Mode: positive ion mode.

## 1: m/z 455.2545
71.050 1% (C4H7O+) | 127.112 1% (C8H15O+) | 212.092 1% | 234.092 1% (C16H12NO+) | 363.170 1% | 365.186 21% (C22H25N2O3+ (C4H10O2 lost)) | 381.181 11% (C22H25N2O4+ (C4H10O lost)) | 437.243 6% (C26H33N2O4+ (H2O lost)) | 455.254 100% (C26H35N2O5+ precursor)
ID: Tentative composition C26H35N2O5+. Estimated probability 0.83. Retention 5.4 min.

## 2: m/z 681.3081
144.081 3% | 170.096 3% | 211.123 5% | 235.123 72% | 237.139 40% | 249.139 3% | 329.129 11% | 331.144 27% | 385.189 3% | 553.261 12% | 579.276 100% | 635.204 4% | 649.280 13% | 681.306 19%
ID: The ion is C32H50NaO14+. This scan alone may not settle the call. Retention 5.5 min.

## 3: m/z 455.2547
71.050 4% (C4H7O+) | 127.112 2% (C8H15O+) | 212.092 1% | 213.095 1% | 234.091 2% (C16H12NO+) | 236.108 1% | 363.172 1% | 365.186 35% (C22H25N2O3+ (C4H10O2 lost)) | 368.111 1% | 381.135 1% | 381.181 17% (C22H25N2O4+ (C4H10O lost)) | 437.243 8% (C26H33N2O4+ (H2O lost)) | 455.255 100% (C26H35N2O5+ precursor)
ID: Tentative composition C26H35N2O5+. Estimated probability 0.83. Retention 5.5 min.

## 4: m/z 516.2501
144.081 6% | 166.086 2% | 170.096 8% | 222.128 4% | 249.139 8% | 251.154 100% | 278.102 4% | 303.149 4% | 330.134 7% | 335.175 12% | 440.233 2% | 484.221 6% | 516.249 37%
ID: By mass alone: 170.096 C12H12N+, 144.081 C10H10N+. Retention 5.5 min.

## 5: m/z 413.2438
124.076 19% (C7H10NO+) | 125.060 17% (C7H9O2+) | 148.076 35% (C9H10NO+) | 174.091 33% (C11H12NO+) | 181.122 14% (C11H17O2+) | 198.091 29% (C13H12NO+) | 201.102 16% (C12H13N2O+) | 304.133 21% | 311.175 19% (C19H23N2O2+) | 321.159 63% | 322.144 24% | 339.170 44% (C20H23N2O3+ (C4H10O lost)) | 395.233 39% (C24H31N2O3+ (H2O lost)) | 413.246 100% (C24H33N2O4+ precursor)
ID: C24H33N2O4+; most likely C24H32N2O4 as [M+H]+. No structure assigned. Estimated probability 0.78. Retention 5.6 min.

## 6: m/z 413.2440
124.076 31% (C7H10NO+) | 125.060 28% (C7H9O2+) | 148.076 47% (C9H10NO+) | 174.091 43% (C11H12NO+) | 181.122 20% (C11H17O2+) | 198.091 48% (C13H12NO+) | 201.102 26% (C12H13N2O+) | 236.107 21% (C16H14NO+) | 304.133 26% | 321.160 100% | 322.144 21% | 339.170 88% (C20H23N2O3+ (C4H10O lost)) | 395.233 56% (C24H31N2O3+ (H2O lost)) | 413.246 96% (C24H33N2O4+ precursor)
ID: C24H33N2O4+; most likely C24H32N2O4 as [M+H]+. No structure assigned. Estimated probability 0.78. Retention 5.6 min.

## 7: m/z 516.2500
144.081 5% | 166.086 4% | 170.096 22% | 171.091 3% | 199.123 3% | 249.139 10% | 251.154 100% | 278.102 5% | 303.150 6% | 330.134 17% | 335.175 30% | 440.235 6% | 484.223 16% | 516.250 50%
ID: Formula candidates: C30H34N3O5+ (score 0.08, explains 91%). By mass alone: 170.096 C12H12N+, 144.081 C10H10N+. Retention 5.6 min.

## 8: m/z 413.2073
124.076 3% (C7H10NO+) | 148.076 5% (C9H10NO+) | 174.091 5% (C11H12NO+) | 188.071 10% (C11H10NO2+) | 198.091 3% (C13H12NO+) | 206.082 2% (C11H12NO3+) | 277.169 6% (C19H21N2+) | 294.149 5% (C19H20NO2+) | 321.160 12% (C20H21N2O2+ (C3H8O3 lost)) | 322.142 3% | 336.183 5% (C21H24N2O2+•) | 339.169 8% | 395.234 7% | 413.206 100% (C23H29N2O5+ precursor)
ID: Tentative composition C23H29N2O5+. Estimated probability 0.57. Retention 5.6 min.

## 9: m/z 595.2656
144.081 3% | 148.076 2% | 174.091 35% (C11H12NO+) | 195.065 77% (C10H11O4+) | 210.112 4% (C11H16NO3+) | 222.112 8% (C12H16NO3+) | 327.142 2% | 351.170 6% (C21H23N2O3+) | 365.186 3% | 383.196 43% (C22H27N2O4+) | 422.182 3% (C21H28NO8+) | 434.181 16% (C22H28NO8+) | 577.252 2% | 595.264 100% (C32H39N2O9+ precursor)
ID: [M+H]+ of C32H38N2O9; a weak lead is COC(=O)C1C(O)C(OC(=O)c2cc(OC)c(OC)c(OC)c2)CC2CN3CCc4c([nH]c5cc(OC)ccc45)C3CC21 or something close to it. Estimated probability 0.52. Retention 5.6 min.
Structure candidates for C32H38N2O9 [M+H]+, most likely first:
  0.28 COC(=O)C1C(O)C(OC(=O)c2cc(OC)c(OC)c(OC)c2)CC2CN3CCc4c([nH]c5cc(OC)ccc45)C3CC21
  0.03 COC(=O)C1C2CC3c4[nH]c5cc(OC)ccc5c4CCN3CC2CC(O)C1OC(=O)c1cc(OC)c(OC)c(OC)c1
  0.69 none of these

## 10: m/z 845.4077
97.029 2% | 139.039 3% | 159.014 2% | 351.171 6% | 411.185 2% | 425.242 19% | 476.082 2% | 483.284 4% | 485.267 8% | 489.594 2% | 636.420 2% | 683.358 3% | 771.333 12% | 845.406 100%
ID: By mass alone: 139.039 C7H7O3+, 97.029 C5H5O2+. Retention 5.6 min.

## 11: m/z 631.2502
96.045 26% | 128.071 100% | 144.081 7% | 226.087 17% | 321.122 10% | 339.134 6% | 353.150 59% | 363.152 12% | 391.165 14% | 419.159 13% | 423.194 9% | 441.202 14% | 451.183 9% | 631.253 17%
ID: By mass alone: 144.081 C10H10N+, 128.071 C6H10NO2+. Retention 5.6 min.

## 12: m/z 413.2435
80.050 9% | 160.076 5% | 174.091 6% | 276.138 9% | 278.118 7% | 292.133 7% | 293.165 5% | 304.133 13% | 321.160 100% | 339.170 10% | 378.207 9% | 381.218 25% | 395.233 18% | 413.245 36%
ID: Tentative composition C24H33N2O4+. This scan alone may not settle the call. Much of the strong signal is not assigned to this ion. Retention 5.7 min.

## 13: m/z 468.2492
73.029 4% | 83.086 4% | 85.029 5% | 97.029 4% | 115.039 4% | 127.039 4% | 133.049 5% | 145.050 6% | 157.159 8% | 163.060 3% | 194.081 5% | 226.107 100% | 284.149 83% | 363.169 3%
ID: Formula candidates: C26H34N3O5+ (score 0.69, explains 81%). The first would be C26H33N3O5 as [M+H]+. Assuming C26H34N3O5+: peaks explained: 284.149 C14H22NO5+, 226.107 C11H16NO4+, 194.081 C10H12NO3+, 157.159 C10H21O+, 145.050 C6H9O4+, 133.049 C5H9O4+, 127.039 C6H7O3+, 115.039 C5H7O3+, 97.029 C5H5O2+, 85.029 C4H5O2+, 73.029 C3H5O2+. Retention 5.7 min.

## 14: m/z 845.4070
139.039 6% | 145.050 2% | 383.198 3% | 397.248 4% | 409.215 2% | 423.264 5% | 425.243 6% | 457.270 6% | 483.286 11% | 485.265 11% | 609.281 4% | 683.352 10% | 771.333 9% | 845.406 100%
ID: By mass alone: 145.050 C6H9O4+, 139.039 C7H7O3+. Retention 5.7 min.

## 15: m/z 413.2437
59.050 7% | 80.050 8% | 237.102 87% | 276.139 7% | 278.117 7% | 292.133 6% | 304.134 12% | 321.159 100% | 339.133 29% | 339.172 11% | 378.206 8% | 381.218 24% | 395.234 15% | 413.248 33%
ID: Tentative composition C24H33N2O4+. Retention 5.7 min.

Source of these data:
Organism or sample type: Phyla scaberrima
Acquired on: Orbitrap Fusion
This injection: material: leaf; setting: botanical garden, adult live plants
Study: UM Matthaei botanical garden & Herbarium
Tags: Plant peptides
Accession: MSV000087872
